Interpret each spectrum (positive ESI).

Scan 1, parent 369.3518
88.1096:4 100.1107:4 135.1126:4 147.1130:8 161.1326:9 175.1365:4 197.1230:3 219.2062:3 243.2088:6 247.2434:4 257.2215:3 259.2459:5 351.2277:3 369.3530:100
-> Ion formula C27H45+; adduct and structure open. Elutes at 2.9 min.

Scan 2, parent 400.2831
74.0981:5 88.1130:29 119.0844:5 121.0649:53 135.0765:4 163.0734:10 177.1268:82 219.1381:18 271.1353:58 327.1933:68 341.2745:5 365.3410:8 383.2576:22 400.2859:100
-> Mass differences fit NH3 to 383.2576. Fragments with one fitting formula: 88.1130 C5H14N+. Formula: undetermined. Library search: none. Elutes at 2.9 min.

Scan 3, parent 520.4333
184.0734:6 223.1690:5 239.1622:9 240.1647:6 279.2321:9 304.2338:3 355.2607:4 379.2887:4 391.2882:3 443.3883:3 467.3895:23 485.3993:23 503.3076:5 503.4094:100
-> Mass differences fit NH3 to 503.4094, H2O + NH3 to 485.3993. Ranked ion formulas (unconfirmed): C32H58NO4+ (63% of fragment height); C30H59NNaO4+ (71% of fragment height). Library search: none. Elutes at 2.8 min.

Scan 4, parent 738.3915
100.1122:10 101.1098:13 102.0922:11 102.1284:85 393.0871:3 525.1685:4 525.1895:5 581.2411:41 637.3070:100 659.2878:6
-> Fragments with one fitting formula: 102.1284 C6H16N+, 102.0922 C5H12NO+, 100.1122 C6H14N+. Formula: undetermined. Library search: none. Elutes at 2.6 min.

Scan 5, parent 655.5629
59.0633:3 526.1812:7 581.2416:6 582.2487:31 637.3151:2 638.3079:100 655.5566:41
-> Tentative composition C38H75N2O6+. Another ion of the same compound would help confirm this. Some main peaks are unassigned, so the spectrum may be mixed. Elutes at 2.8 min.

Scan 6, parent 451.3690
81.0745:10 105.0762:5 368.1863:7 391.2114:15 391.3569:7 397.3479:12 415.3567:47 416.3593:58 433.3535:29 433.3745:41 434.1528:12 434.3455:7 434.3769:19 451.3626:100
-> Mass differences fit NH3 to 434.3455. Formula: undetermined. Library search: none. Elutes at 2.8 min.

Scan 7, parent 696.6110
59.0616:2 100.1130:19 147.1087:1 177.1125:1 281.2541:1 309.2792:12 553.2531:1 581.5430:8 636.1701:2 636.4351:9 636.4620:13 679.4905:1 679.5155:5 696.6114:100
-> Fragments with one fitting formula: 100.1130 C6H14N+. Formula: undetermined. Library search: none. Elutes at 2.9 min.

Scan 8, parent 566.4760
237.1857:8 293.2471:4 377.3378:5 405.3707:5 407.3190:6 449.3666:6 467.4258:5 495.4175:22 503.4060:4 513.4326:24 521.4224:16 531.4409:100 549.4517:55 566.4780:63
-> Tentative composition C34H64NO5+. (p = 0.66). Elutes at 2.9 min.
Fragment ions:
237.1857: C15H25O2+
293.2471: C19H33O2+
467.4258: C33H55O+
513.4326: C34H57O3+
521.4224: C32H57O5+
531.4409: C34H59O4+
549.4517: C34H61O5+
566.4780: C34H64NO5+ precursor

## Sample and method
Sample origin: Homo sapiens
Sample metadata: clinical group: Sudden Infant Death Syndrome; method: positive mode; material: postmortem serum
Project: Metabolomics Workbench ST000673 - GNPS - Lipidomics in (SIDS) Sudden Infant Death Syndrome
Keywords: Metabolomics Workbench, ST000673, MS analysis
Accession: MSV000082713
